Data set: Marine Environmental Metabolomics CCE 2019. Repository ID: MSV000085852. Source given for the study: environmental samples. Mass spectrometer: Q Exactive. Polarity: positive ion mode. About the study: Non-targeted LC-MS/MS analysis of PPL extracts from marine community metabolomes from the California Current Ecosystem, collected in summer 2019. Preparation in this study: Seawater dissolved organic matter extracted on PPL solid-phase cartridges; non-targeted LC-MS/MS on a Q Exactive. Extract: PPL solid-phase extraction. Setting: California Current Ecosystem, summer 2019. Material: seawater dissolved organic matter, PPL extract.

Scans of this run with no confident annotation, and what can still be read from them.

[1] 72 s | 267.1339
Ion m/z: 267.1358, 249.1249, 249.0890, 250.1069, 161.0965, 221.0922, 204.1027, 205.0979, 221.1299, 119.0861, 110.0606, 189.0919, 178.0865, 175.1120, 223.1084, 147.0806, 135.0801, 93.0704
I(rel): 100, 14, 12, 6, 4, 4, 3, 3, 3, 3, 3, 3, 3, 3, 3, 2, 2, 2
ion: precursor, C13H17N2O3+ (H2O lost), -, -, C11H13O+, C11H13N2O3+ (C2H6O lost), C12H14NO2+ (CH5NO2 lost), C11H13N2O2+ (C2H6O2 lost), C12H17N2O2+ (CH2O2 lost), C9H11+, C6H8NO+, C12H13O2+ (CH6N2O2 lost), C10H12NO2+ (C3H7NO2 lost), C12H15O+ (CH4N2O3 lost), C11H15N2O3+ (C2H4O lost), C10H11O+, C9H11O+, C7H9+
Annotation: Likely formula C13H18N2O4 ([M+H]+, ion C13H19N2O4+).

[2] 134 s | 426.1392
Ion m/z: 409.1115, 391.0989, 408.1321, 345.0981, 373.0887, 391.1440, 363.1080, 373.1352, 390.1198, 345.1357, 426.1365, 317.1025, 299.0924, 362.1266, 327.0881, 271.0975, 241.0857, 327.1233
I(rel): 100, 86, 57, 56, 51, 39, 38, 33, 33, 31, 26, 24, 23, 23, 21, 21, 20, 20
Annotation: Ion formula probably C19H24NO10+. Another ion of the same compound would help confirm this.

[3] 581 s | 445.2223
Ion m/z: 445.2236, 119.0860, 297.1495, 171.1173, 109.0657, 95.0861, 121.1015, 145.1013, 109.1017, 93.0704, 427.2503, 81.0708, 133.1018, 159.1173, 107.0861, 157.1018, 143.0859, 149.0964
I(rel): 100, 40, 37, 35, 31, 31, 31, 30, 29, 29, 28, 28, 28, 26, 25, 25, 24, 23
ion: precursor, C9H11+, C19H21O3+, C13H15+, C7H9O+, C7H11+, C9H13+, C11H13+, C8H13+, C7H9+, -, C6H9+, C10H13+, C12H15+, C8H11+, C12H13+, C11H11+, C10H13O+
Annotation: Ion formula probably C25H33O7+.

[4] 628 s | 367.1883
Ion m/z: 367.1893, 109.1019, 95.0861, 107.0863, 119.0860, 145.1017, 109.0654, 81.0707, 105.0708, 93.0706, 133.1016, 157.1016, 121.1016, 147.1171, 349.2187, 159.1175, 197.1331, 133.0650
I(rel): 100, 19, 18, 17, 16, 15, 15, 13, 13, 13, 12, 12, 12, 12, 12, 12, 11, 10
ion: precursor, C8H13+, C7H11+, C8H11+, C9H11+, C11H13+, C7H9O+, C6H9+, C8H9+, C7H9+, C10H13+, C12H13+, C9H13+, C11H15+, -, C12H15+, C15H17+, C9H9O+
Annotation: Likely formula C21H28O4 ([M+Na]+, ion C21H28NaO4+).

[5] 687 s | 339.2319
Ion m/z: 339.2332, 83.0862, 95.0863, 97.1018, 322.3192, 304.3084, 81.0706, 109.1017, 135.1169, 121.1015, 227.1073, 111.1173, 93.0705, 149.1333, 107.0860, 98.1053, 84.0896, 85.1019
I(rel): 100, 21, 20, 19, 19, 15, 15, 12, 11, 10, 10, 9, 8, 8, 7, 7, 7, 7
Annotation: Low-mass fragments fit 149.1333 C11H17+, 135.1169 C10H15+, 121.1015 C9H13+, 111.1173 C8H15+, 109.1017 C8H13+, 107.0860 C8H11+, 97.1018 C7H13+, 95.0863 C7H11+, 93.0705 C7H9+, 85.1019 C6H13+, 83.0862 C6H11+, 81.0706 C6H9+. Formula: undetermined. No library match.

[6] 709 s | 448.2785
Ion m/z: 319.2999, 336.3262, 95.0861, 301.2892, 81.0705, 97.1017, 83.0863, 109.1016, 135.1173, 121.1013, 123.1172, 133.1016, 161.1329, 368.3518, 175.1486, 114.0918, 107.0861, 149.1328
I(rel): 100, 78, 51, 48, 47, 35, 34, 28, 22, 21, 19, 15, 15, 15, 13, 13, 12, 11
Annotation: Low-mass fragments fit 161.1329 C12H17+, 149.1328 C11H17+, 135.1173 C10H15+, 133.1016 C10H13+, 123.1172 C9H15+, 121.1013 C9H13+, 114.0918 C6H12NO+, 109.1016 C8H13+, 107.0861 C8H11+, 97.1017 C7H13+, 95.0861 C7H11+, 83.0863 C6H11+, 81.0705 C6H9+. Formula: undetermined. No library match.
